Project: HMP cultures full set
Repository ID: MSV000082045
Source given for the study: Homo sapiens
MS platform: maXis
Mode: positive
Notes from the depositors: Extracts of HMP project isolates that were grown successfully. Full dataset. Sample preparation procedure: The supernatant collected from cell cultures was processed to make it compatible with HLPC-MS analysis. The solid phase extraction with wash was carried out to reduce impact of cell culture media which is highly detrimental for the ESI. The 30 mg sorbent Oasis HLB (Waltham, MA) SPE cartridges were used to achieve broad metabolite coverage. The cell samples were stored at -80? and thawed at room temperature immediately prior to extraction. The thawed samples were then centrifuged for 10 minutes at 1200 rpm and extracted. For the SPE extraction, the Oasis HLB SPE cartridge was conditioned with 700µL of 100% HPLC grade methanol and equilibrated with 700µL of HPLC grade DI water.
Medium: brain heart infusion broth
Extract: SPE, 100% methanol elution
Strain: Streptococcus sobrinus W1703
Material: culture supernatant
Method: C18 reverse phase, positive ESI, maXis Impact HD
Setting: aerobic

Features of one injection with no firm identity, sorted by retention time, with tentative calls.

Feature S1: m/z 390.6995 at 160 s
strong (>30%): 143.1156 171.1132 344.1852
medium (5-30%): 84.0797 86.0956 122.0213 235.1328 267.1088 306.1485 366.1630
By mass alone: 86.0956 C5H12N+, 84.0797 C5H10N+.

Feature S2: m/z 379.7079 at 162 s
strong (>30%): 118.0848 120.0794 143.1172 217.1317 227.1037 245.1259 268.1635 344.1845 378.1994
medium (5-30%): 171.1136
By mass alone: 118.0848 C5H12NO2+.

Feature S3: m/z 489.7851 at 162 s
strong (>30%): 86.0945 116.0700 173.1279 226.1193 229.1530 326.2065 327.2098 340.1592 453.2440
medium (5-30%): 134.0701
By mass alone: 116.0700 C5H10NO2+.
